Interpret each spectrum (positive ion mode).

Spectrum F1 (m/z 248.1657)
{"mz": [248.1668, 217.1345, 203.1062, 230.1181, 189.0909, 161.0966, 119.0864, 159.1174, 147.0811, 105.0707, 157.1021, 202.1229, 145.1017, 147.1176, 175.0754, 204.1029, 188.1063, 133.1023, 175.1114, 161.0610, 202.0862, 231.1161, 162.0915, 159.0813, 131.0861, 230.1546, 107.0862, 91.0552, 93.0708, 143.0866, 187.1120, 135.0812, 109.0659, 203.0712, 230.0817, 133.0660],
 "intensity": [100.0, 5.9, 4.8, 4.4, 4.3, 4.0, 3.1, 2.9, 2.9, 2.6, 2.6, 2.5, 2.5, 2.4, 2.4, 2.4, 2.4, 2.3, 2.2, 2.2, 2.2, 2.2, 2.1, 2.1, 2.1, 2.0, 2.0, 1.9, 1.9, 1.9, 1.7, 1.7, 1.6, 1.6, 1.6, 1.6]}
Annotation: Ion formula C15H22NO2+; adduct and structure open. Estimated probability 0.97. Observed at 273 s.
Peaks: 91.0552 = C7H7+ (C8H15NO2 lost) | 93.0708 = C7H9+ (C8H13NO2 lost) | 105.0707 = C8H9+ (C7H13NO2 lost) | 107.0862 = C8H11+ (C7H11NO2 lost) | 109.0659 = C7H9O+ (C8H13NO lost) | 119.0864 = C9H11+ (C6H11NO2 lost) | 131.0861 = C10H11+ (C5H11NO2 lost) | 133.0660 = C9H9O+ (C6H13NO lost) | 143.0866 = C11H11+ (C4H11NO2 lost) | 145.1017 = C11H13+ (C4H9NO2 lost) | 147.0811 = C10H11O+ (C5H11NO lost) | 147.1176 = C11H15+ (C4H7NO2 lost) | 157.1021 = C12H13+ (C3H9NO2 lost) | 159.0813 = C11H11O+ (C4H11NO lost) | 159.1174 = C12H15+ (C3H7NO2 lost) | 161.0610 = C10H9O2+ (C5H13N lost) | 161.0966 = C11H13O+ (C4H9NO lost) | 162.0915 = C10H12NO+ (C5H10O lost) | 187.1120 = C13H15O+ (C2H7NO lost) | 202.1229 = C13H16NO+ (C2H6O lost) | 204.1029 = C12H14NO2+ (C3H8 lost) | 230.1546 = C15H20NO+ (H2O lost) | 248.1668 = precursor

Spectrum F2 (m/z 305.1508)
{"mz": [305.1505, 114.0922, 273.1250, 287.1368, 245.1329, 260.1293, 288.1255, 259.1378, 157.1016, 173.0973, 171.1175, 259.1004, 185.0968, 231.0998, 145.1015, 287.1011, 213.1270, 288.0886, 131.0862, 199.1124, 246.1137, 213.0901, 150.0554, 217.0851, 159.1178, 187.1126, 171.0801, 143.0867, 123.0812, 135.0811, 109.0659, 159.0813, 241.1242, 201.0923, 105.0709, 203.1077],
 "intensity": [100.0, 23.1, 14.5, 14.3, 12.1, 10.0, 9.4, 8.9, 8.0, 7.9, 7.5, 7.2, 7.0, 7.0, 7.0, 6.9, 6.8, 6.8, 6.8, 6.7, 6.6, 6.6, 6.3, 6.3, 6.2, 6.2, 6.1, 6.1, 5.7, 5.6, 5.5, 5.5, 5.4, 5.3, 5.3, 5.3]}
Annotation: Best ion formula, uncertain: C16H21N2O4+. Estimated probability 0.86. Observed at 276 s.
Possible structures for C16H20N2O4 [M+H]+ (probability): 0.13 Tomaymycin, CC=C1CC2C(OC)Nc3cc(O)c(OC)cc3C(=O)N2C1 | 0.04 CC1CCC2C(OC(=O)C23CCN=N3)C2(C)C(=O)C=CC12O | 0.83 not listed
Peaks: 105.0709 = C8H9+ | 109.0659 = C7H9O+ (C9H12N2O3 lost) | 114.0922 = C6H12NO+ (C10H9NO3 lost) | 131.0862 = C10H11+ (C6H10N2O4 lost) | 143.0867 = C11H11+ (C5H10N2O4 lost) | 145.1015 = C11H13+ (C5H8N2O4 lost) | 150.0554 = C8H8NO2+ (C8H13NO2 lost) | 157.1016 = C12H13+ (C4H8N2O4 lost) | 159.0813 = C11H11O+ (C5H10N2O3 lost) | 159.1178 = C12H15+ (C4H6N2O4 lost) | 171.1175 = C13H15+ (C3H6N2O4 lost) | 173.0973 = C12H13O+ (C4H8N2O3 lost) | 185.0968 = C13H13O+ (C3H8N2O3 lost) | 187.1126 = C13H15O+ (C3H6N2O3 lost) | 199.1124 = C14H15O+ (C2H6N2O3 lost) | 201.0923 = C13H13O2+ (C3H8N2O2 lost) | 203.1077 = C13H15O2+ (C3H6N2O2 lost) | 246.1137 = C14H16NO3+ (C2H5NO lost) | 260.1293 = C15H18NO3+ (CH3NO lost) | 273.1250 = C15H17N2O3+ (CH4O lost) | 288.1255 = C16H18NO4+ (NH3 lost) | 305.1505 = precursor

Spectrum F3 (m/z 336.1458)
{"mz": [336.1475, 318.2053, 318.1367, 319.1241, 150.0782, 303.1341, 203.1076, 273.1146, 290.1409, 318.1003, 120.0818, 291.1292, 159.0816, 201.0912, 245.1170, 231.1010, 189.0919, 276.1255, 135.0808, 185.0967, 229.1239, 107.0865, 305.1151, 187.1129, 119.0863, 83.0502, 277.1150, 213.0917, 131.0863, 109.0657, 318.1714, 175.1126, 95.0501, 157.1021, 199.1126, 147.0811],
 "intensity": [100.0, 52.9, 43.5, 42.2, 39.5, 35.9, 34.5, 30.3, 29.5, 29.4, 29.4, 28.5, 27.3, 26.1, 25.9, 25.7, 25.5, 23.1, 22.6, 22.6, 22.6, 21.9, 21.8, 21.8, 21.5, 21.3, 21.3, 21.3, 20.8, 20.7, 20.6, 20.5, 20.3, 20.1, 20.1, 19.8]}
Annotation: Ion formula C17H22NO6+; adduct and structure open. Another ion of the same compound would help confirm this. Estimated probability 0.92. Observed at 277 s.
Peaks: 83.0502 = C5H7O+ | 95.0501 = C6H7O+ | 107.0865 = C8H11+ | 109.0657 = C7H9O+ | 119.0863 = C9H11+ | 120.0818 = C8H10N+ | 131.0863 = C10H11+ | 147.0811 = C10H11O+ (C7H11NO5 lost) | 157.1021 = C12H13+ (C5H9NO6 lost) | 159.0816 = C11H11O+ (C6H11NO5 lost) | 175.1126 = C12H15O+ (C5H7NO5 lost) | 185.0967 = C13H13O+ (C4H9NO5 lost) | 187.1129 = C13H15O+ (C4H7NO5 lost) | 189.0919 = C12H13O2+ (C5H9NO4 lost) | 199.1126 = C14H15O+ (C3H7NO5 lost) | 201.0912 = C13H13O2+ (C4H9NO4 lost) | 203.1076 = C13H15O2+ (C4H7NO4 lost) | 213.0917 = C14H13O2+ (C3H9NO4 lost) | 229.1239 = C15H17O2+ (C2H5NO4 lost) | 273.1146 = C16H17O4+ (CH5NO2 lost) | 276.1255 = C15H18NO4+ (C2H4O2 lost) | 290.1409 = C16H20NO4+ (CH2O2 lost) | 318.1367 = C17H20NO5+ (H2O lost) | 336.1475 = precursor

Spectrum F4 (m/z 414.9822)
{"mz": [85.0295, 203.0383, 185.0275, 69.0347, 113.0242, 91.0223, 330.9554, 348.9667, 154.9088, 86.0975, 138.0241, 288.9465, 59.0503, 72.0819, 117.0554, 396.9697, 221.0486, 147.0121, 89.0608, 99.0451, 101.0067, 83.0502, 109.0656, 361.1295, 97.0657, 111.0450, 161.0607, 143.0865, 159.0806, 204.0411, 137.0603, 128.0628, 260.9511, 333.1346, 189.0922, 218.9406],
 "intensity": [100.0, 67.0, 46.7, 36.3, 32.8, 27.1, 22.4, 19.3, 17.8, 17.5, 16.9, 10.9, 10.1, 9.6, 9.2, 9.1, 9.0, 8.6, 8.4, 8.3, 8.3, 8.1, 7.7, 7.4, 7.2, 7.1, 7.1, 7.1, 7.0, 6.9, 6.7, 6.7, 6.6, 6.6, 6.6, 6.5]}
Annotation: Fragments with one fitting formula: 143.0865 C11H11+, 117.0554 C5H9O3+, 113.0242 C5H5O3+, 111.0450 C6H7O2+, 109.0656 C7H9O+, 99.0451 C5H7O2+, 97.0657 C6H9O+, 89.0608 C4H9O2+, 86.0975 C5H12N+, 85.0295 C4H5O2+, 83.0502 C5H7O+, 72.0819 C4H10N+, 69.0347 C4H5O+, 59.0503 C3H7O+. Possible markers: 86.0975 (leucine or isoleucine immonium). Formula: undetermined. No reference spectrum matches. Observed at 277 s.

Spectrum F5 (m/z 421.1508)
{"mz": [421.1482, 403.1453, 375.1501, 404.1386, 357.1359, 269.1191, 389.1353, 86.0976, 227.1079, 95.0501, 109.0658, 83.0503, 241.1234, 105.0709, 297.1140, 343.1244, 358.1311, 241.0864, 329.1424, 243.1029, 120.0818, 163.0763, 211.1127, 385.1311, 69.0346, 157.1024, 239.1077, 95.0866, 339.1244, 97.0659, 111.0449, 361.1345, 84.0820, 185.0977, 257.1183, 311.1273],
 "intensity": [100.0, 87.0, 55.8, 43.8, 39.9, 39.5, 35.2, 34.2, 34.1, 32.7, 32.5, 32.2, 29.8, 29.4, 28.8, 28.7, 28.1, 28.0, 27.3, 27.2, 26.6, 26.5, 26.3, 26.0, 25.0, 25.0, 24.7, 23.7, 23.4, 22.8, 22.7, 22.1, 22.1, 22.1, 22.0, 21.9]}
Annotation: Neutral losses: 2 H2O to 385.1311, CH2O2 + H2O to 357.1359, C6H12O6 to 241.0864. Fragments with one fitting formula: 157.1024 C12H13+, 120.0818 C8H10N+, 111.0449 C6H7O2+, 109.0658 C7H9O+, 105.0709 C8H9+, 97.0659 C6H9O+, 95.0866 C7H11+, 95.0501 C6H7O+, 86.0976 C5H12N+, 84.0820 C5H10N+, 83.0503 C5H7O+, 69.0346 C4H5O+. Possible markers: 120.0818 (phenylalanine immonium), 86.0976 (leucine or isoleucine immonium), 84.0820 (lysine or pipecolate immonium). Formula: undetermined. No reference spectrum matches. Observed at 277 s.

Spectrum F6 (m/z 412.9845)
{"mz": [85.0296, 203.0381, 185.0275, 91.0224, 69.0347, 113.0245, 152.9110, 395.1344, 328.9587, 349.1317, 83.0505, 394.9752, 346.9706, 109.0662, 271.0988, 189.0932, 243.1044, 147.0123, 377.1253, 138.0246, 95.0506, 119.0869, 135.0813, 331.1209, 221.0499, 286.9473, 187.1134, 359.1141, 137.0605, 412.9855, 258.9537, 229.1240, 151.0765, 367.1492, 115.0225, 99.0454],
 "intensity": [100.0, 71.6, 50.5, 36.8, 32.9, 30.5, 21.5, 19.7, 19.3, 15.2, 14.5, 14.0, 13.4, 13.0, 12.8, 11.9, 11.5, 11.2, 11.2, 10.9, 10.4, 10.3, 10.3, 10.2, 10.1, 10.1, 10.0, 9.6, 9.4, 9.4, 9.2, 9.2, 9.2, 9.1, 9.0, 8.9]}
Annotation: Neutral losses: H2O to 394.9752. Fragments with one fitting formula: 119.0869 C9H11+, 113.0245 C5H5O3+, 109.0662 C7H9O+, 99.0454 C5H7O2+, 85.0296 C4H5O2+, 83.0505 C5H7O+, 69.0347 C4H5O+. Formula: undetermined. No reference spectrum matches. Observed at 278 s.

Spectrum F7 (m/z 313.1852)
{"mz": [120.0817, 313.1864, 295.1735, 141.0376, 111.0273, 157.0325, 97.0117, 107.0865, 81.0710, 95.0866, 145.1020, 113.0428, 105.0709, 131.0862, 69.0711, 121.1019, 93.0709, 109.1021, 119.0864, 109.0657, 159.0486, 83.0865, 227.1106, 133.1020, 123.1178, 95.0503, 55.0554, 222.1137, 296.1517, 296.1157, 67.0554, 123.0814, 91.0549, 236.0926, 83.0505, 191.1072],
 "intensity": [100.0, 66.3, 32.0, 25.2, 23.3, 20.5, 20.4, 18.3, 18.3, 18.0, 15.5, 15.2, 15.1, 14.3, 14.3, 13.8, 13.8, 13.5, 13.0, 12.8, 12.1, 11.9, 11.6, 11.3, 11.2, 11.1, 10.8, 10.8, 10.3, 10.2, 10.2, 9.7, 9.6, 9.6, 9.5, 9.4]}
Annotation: Fragments with one fitting formula: 123.1178 C9H15+, 119.0864 C9H11+, 109.1021 C8H13+, 109.0657 C7H9O+, 107.0865 C8H11+, 105.0709 C8H9+, 95.0866 C7H11+, 95.0503 C6H7O+, 93.0709 C7H9+, 91.0549 C7H7+, 83.0865 C6H11+, 83.0505 C5H7O+, 81.0710 C6H9+, 69.0711 C5H9+, 67.0554 C5H7+, 55.0554 C4H7+. Formula: undetermined. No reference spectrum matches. Observed at 278 s.

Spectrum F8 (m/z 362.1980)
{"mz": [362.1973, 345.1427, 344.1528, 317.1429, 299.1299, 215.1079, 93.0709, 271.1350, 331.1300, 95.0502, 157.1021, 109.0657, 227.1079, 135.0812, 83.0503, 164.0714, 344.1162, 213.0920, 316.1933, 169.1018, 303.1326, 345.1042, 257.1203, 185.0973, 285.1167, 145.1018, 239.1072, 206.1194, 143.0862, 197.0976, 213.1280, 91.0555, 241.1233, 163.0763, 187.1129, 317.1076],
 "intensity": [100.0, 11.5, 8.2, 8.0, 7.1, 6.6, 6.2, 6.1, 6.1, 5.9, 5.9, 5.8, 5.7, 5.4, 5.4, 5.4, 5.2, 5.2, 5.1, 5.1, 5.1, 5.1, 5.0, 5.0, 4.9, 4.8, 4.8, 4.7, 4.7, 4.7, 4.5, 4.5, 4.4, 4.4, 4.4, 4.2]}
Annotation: Best ion formula, uncertain: C20H28NO5+. Estimated probability 0.87. Observed at 282 s.
Peaks: 83.0503 = C5H7O+ | 91.0555 = C7H7+ | 93.0709 = C7H9+ | 95.0502 = C6H7O+ | 109.0657 = C7H9O+ | 143.0862 = C11H11+ | 145.1018 = C11H13+ | 157.1021 = C12H13+ | 163.0763 = C10H11O2+ (C10H17NO3 lost) | 164.0714 = C9H10NO2+ (C11H18O3 lost) | 169.1018 = C13H13+ (C7H15NO5 lost) | 185.0973 = C13H13O+ (C7H15NO4 lost) | 187.1129 = C13H15O+ (C7H13NO4 lost) | 197.0976 = C14H13O+ (C6H15NO4 lost) | 206.1194 = C12H16NO2+ (C8H12O3 lost) | 213.0920 = C14H13O2+ (C6H15NO3 lost) | 213.1280 = C15H17O+ (C5H11NO4 lost) | 215.1079 = C14H15O2+ (C6H13NO3 lost) | 227.1079 = C15H15O2+ (C5H13NO3 lost) | 241.1233 = C16H17O2+ (C4H11NO3 lost) | 257.1203 = C19H15N+• | 271.1350 = C17H19O3+ (C3H9NO2 lost) | 299.1299 = C18H19O4+ (C2H9NO lost) | 316.1933 = C19H26NO3+ (CH2O2 lost) | 362.1973 = precursor

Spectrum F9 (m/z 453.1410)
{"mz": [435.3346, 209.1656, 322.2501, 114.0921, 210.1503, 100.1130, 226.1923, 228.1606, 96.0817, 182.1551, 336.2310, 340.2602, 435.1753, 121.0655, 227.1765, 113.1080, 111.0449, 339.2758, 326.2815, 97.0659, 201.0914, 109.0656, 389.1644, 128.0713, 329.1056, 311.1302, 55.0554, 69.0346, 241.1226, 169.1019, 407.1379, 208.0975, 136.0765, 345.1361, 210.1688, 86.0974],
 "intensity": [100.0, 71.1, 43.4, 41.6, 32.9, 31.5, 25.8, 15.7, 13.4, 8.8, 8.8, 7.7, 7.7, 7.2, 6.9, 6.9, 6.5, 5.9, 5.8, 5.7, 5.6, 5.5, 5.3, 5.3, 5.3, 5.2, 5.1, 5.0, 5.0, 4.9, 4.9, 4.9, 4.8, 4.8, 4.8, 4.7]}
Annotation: Fragments with one fitting formula: 114.0921 C6H12NO+, 113.1080 C6H13N2+, 111.0449 C6H7O2+, 109.0656 C7H9O+, 100.1130 C6H14N+, 97.0659 C6H9O+, 96.0817 C6H10N+, 69.0346 C4H5O+, 55.0554 C4H7+. Formula: undetermined. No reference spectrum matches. Observed at 284 s.

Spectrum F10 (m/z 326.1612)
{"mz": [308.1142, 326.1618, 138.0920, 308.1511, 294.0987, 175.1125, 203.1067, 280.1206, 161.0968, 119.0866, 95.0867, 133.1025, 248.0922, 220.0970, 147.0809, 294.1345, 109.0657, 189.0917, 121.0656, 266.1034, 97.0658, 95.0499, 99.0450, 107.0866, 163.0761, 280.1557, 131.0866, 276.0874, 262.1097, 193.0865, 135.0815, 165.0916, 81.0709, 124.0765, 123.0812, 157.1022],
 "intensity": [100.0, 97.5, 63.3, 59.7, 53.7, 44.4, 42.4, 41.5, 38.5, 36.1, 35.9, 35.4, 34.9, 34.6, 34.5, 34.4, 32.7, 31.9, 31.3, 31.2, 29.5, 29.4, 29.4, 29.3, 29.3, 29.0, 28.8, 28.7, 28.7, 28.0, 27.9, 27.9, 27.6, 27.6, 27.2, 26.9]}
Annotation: Ion formula C16H24NO6+; adduct and structure open. Estimated probability 0.96. Observed at 284 s.
Peaks: 81.0709 = C6H9+ | 95.0499 = C6H7O+ | 95.0867 = C7H11+ | 97.0658 = C6H9O+ | 99.0450 = C5H7O2+ | 107.0866 = C8H11+ | 109.0657 = C7H9O+ | 119.0866 = C9H11+ | 121.0656 = C8H9O+ | 124.0765 = C7H10NO+ | 131.0866 = C10H11+ (C6H13NO6 lost) | 138.0920 = C8H12NO+ (C8H12O5 lost) | 147.0809 = C10H11O+ (C6H13NO5 lost) | 157.1022 = C12H13+ (C4H11NO6 lost) | 161.0968 = C11H13O+ (C5H11NO5 lost) | 163.0761 = C10H11O2+ (C6H13NO4 lost) | 165.0916 = C10H13O2+ (C6H11NO4 lost) | 175.1125 = C12H15O+ (C4H9NO5 lost) | 189.0917 = C12H13O2+ (C4H11NO4 lost) | 193.0865 = C11H13O3+ (C5H11NO3 lost) | 220.0970 = C12H14NO3+ (C4H10O3 lost) | 248.0922 = C13H14NO4+ (C3H10O2 lost) | 262.1097 = C14H16NO4+ (C2H8O2 lost) | 266.1034 = C13H16NO5+ (C3H8O lost) | 280.1206 = C14H18NO5+ (C2H6O lost) | 280.1557 = C15H22NO4+ (CH2O2 lost) | 294.1345 = C15H20NO5+ (CH4O lost) | 308.1511 = C16H22NO5+ (H2O lost) | 326.1618 = precursor

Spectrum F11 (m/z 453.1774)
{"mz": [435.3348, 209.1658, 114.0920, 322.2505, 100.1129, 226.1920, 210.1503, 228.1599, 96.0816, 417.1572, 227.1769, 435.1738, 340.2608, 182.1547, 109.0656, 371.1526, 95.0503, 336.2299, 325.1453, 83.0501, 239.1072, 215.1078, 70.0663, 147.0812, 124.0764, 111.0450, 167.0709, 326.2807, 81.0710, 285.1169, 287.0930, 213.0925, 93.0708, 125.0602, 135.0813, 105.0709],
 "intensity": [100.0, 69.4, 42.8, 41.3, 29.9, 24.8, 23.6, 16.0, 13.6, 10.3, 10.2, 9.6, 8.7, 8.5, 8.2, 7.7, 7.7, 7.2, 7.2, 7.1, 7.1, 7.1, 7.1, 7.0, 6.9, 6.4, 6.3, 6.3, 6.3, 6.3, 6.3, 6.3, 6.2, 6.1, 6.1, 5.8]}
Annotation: Best ion formula, uncertain: C22H29O10+. This scan alone may not settle the call. Much of the strong signal is not assigned to this ion. Observed at 285 s.

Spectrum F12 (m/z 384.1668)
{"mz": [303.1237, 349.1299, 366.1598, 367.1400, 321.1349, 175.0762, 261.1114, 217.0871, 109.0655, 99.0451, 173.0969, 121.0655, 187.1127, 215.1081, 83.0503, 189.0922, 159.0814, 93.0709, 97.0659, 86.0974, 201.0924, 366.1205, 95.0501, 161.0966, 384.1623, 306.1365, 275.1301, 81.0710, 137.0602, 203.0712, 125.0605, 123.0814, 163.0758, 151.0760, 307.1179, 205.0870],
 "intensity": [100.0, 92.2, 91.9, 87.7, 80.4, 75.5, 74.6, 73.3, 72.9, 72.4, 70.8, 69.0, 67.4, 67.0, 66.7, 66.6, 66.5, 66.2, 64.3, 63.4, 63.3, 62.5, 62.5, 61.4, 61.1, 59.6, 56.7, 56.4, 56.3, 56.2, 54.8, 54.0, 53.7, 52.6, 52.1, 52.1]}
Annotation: Best ion formula, uncertain: C18H26NO8+. Estimated probability 0.58. Observed at 288 s.
Peaks: 81.0710 = C6H9+ | 83.0503 = C5H7O+ | 93.0709 = C7H9+ | 95.0501 = C6H7O+ | 97.0659 = C6H9O+ | 99.0451 = C5H7O2+ | 109.0655 = C7H9O+ | 121.0655 = C8H9O+ | 125.0605 = C7H9O2+ | 137.0602 = C8H9O2+ | 151.0760 = C9H11O2+ | 159.0814 = C11H11O+ | 161.0966 = C11H13O+ | 163.0758 = C10H11O2+ | 173.0969 = C12H13O+ | 175.0762 = C11H11O2+ | 187.1127 = C13H15O+ (C5H11NO7 lost) | 189.0922 = C12H13O2+ (C6H13NO6 lost) | 201.0924 = C13H13O2+ (C5H13NO6 lost) | 203.0712 = C12H11O3+ (C6H15NO5 lost) | 205.0870 = C12H13O3+ (C6H13NO5 lost) | 215.1081 = C14H15O2+ (C4H11NO6 lost) | 217.0871 = C13H13O3+ (C5H13NO5 lost) | 275.1301 = C16H19O4+ (C2H7NO4 lost) | 303.1237 = C17H19O5+ (CH7NO3 lost) | 306.1365 = C16H20NO5+ (C2H6O3 lost) | 307.1179 = C16H19O6+ (C2H7NO2 lost) | 321.1349 = C17H21O6+ (CH5NO2 lost) | 349.1299 = C18H21O7+ (H2O + NH3 lost) | 367.1400 = C18H23O8+ (NH3 lost)

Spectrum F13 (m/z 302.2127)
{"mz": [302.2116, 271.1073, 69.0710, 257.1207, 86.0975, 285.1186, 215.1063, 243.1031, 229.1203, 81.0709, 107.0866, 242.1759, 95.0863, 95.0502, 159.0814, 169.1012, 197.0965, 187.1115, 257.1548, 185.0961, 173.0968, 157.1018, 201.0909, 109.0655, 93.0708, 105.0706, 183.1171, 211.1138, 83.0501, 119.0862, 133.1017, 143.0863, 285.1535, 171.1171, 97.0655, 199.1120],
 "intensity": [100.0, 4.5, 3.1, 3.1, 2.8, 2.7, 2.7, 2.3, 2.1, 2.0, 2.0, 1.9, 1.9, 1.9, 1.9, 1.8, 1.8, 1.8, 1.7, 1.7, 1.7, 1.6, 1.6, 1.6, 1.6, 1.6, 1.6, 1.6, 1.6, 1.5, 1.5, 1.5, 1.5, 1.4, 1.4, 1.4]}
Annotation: Best ion formula, uncertain: C19H28NO2+. Another ion of the same compound would help confirm this. Estimated probability 0.74. Observed at 288 s.
Peaks: 69.0710 = C5H9+ | 81.0709 = C6H9+ | 83.0501 = C5H7O+ | 86.0975 = C5H12N+ | 93.0708 = C7H9+ | 95.0502 = C6H7O+ | 95.0863 = C7H11+ | 97.0655 = C6H9O+ | 105.0706 = C8H9+ (C11H19NO2 lost) | 107.0866 = C8H11+ (C11H17NO2 lost) | 109.0655 = C7H9O+ (C12H19NO lost) | 119.0862 = C9H11+ (C10H17NO2 lost) | 143.0863 = C11H11+ (C8H17NO2 lost) | 157.1018 = C12H13+ (C7H15NO2 lost) | 159.0814 = C11H11O+ (C8H17NO lost) | 171.1171 = C13H15+ (C6H13NO2 lost) | 173.0968 = C12H13O+ (C7H15NO lost) | 183.1171 = C14H15+ (C5H13NO2 lost) | 199.1120 = C14H15O+ (C5H13NO lost) | 257.1548 = C17H21O2+ (C2H7N lost) | 302.2116 = precursor

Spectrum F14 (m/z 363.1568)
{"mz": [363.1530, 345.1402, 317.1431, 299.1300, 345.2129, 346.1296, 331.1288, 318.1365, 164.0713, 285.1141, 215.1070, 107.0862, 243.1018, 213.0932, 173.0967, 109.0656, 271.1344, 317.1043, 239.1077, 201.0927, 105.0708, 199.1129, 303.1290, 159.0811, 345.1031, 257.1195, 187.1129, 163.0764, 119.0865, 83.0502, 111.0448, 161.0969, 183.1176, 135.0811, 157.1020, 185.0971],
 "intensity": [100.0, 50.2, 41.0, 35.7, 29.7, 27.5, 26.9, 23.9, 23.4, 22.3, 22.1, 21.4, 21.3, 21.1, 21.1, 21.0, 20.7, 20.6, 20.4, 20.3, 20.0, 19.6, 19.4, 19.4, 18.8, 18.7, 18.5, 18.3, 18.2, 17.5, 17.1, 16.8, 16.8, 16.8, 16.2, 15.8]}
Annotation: Likely calcium adduct ion: CaC18H29NO2S+. Estimated probability 0.64. Observed at 289 s.

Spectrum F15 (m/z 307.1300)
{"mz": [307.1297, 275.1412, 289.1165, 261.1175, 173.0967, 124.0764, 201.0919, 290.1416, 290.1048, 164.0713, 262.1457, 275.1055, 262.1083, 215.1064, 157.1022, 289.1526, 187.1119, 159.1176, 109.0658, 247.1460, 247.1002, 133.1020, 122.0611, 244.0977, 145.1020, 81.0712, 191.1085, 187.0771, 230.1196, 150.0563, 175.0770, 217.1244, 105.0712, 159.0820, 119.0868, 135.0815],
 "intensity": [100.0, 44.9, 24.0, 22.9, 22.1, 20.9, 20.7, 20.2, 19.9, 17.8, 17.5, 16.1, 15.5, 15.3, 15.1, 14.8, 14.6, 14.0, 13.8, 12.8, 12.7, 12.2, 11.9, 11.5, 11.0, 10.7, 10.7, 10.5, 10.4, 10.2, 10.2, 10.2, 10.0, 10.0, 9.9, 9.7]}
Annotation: Best ion formula, uncertain: C15H19N2O5+. Estimated probability 0.54. Observed at 289 s.
Peaks: 81.0712 = C6H9+ | 105.0712 = C8H9+ | 109.0658 = C7H9O+ (C8H10N2O4 lost) | 119.0868 = C9H11+ (C6H8N2O5 lost) | 122.0611 = C7H8NO+ (C8H11NO4 lost) | 124.0764 = C7H10NO+ (C8H9NO4 lost) | 145.1020 = C11H13+ (C4H6N2O5 lost) | 150.0563 = C8H8NO2+ (C7H11NO3 lost) | 157.1022 = C12H13+ (C3H6N2O5 lost) | 159.0820 = C11H11O+ (C4H8N2O4 lost) | 159.1176 = C12H15+ (C3H4N2O5 lost) | 164.0713 = C9H10NO2+ (C6H9NO3 lost) | 173.0967 = C12H13O+ (C3H6N2O4 lost) | 175.0770 = C11H11O2+ (C4H8N2O3 lost) | 187.0771 = C12H11O2+ (C3H8N2O3 lost) | 187.1119 = C13H15O+ (C2H4N2O4 lost) | 191.1085 = C12H15O2+ (C3H4N2O3 lost) | 201.0919 = C13H13O2+ (C2H6N2O3 lost) | 217.1244 = C14H17O2+ (CH2N2O3 lost) | 230.1196 = C14H16NO2+ (CH3NO3 lost) | 244.0977 = C14H14NO3+ (CH5NO2 lost) | 262.1083 = C14H16NO4+ (CH3NO lost) | 275.1055 = C14H15N2O4+ (CH4O lost) | 290.1048 = C15H16NO5+ (NH3 lost) | 307.1297 = precursor

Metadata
Listed for the study as a whole: Synechococcus, environmental samples
Mass spectrometer: Q Exactive
Method: Pos mode, MS2
Project: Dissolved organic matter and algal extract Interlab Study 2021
